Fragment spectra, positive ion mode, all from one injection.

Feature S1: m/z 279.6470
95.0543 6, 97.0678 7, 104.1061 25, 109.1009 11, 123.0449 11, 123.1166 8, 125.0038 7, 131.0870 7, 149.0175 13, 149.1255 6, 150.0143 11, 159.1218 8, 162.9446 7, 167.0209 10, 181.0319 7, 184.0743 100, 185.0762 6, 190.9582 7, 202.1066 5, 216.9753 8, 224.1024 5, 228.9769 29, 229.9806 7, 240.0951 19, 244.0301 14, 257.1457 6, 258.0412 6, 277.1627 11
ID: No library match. No confident formula. It comes off at 5.8 min.

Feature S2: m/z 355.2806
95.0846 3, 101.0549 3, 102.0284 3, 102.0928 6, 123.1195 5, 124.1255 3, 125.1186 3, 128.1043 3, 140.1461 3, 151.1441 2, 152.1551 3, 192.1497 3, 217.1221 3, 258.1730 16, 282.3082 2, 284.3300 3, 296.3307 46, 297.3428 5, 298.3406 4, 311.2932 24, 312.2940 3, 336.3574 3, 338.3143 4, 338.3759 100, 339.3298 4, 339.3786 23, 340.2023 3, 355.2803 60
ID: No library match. No confident formula. Neutral losses: CO2 to 311.2932. Low-mass fragments fit 102.0928 C5H12NO+. It comes off at 7.1 min.

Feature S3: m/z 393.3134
133.1014 15 C10H13+, 143.0863 14 C11H11+, 157.1017 46 C12H13+, 159.1168 17 C12H15+, 175.1140 21, 181.1023 22 C14H13+, 182.1085 25 C14H14+•, 183.1168 15 C14H15+, 195.1182 43 C15H15+, 197.1340 25 C15H17+, 207.1153 33, 208.1226 25, 209.1318 69, 211.1463 30, 221.1327 16 C17H17+, 222.1398 16 C17H18+•, 223.1472 42, 224.1497 14, 234.1440 19, 235.1263 18, 235.1505 35 C18H19+, 236.1536 25, 249.1629 67 C19H21+, 250.1717 100 C19H22+•, 251.1756 58, 252.1870 17 C19H24+•, 267.1680 12, 375.3045 58 C28H39+ (loss of H2O)
ID: Best ion formula, uncertain: C28H41O+. It comes off at 7.5 min.

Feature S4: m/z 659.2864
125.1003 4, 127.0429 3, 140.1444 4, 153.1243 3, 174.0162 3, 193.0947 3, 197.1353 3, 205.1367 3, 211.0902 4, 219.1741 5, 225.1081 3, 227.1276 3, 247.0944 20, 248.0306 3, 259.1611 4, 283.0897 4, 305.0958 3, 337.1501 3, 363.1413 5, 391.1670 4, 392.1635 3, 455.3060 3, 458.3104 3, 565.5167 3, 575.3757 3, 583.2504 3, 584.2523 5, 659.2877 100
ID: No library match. No confident formula. Low-mass fragments fit 140.1444 C9H18N+. It comes off at 7.6 min.

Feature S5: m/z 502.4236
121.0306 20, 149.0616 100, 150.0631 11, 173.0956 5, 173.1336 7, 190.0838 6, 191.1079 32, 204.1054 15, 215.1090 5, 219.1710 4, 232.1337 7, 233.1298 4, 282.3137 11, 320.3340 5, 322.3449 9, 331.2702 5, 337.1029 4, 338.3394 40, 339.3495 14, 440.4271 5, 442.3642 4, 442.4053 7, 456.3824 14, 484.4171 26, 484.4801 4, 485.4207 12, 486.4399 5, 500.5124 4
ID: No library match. No confident formula. Neutral losses: H2O to 484.4171, C2H6O to 456.3824. Low-mass fragments fit 173.1336 C13H17+. It comes off at 8.7 min.

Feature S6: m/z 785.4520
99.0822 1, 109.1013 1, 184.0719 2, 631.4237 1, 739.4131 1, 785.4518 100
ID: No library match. No confident formula. Neutral losses: C2H6O to 739.4131. Low-mass fragments fit 109.1013 C8H13+. It comes off at 9.6 min.

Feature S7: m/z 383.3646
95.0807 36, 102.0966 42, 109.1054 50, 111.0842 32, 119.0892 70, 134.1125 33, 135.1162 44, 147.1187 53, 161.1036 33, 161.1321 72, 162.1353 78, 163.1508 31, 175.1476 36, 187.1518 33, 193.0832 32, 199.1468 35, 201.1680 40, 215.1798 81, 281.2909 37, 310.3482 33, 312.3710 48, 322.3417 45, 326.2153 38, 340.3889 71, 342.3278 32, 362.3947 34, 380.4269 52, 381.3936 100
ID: Composition C28H47+; not identified further. This scan alone may not settle the call. It comes off at 9.8 min.

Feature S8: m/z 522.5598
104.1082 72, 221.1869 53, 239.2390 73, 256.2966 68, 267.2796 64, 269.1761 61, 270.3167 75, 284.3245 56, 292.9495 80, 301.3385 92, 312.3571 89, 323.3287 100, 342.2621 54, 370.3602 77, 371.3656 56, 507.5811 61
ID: Best ion formula, uncertain: C35H72NO+. It comes off at 11.3 min.

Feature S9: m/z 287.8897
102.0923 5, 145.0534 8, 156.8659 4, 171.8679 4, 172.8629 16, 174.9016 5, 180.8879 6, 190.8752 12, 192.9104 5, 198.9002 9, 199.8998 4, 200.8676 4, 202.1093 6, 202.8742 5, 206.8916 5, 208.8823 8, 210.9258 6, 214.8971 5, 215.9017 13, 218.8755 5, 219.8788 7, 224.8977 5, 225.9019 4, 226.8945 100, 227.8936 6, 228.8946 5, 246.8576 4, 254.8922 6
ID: Reads as inorganic or metal-containing ion. It comes off at 12.6 min.

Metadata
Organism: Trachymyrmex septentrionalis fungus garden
Mass spectrometer: maXis
Study design: Fungus garden of the leafcutter-like ant Trachymyrmex septentrionalis was deconstructed into fungus garden samples, corn flour substrate, ant trash and ants. Extracts were profiled by LC-MS/MS to map the chemistry of each component.
Sample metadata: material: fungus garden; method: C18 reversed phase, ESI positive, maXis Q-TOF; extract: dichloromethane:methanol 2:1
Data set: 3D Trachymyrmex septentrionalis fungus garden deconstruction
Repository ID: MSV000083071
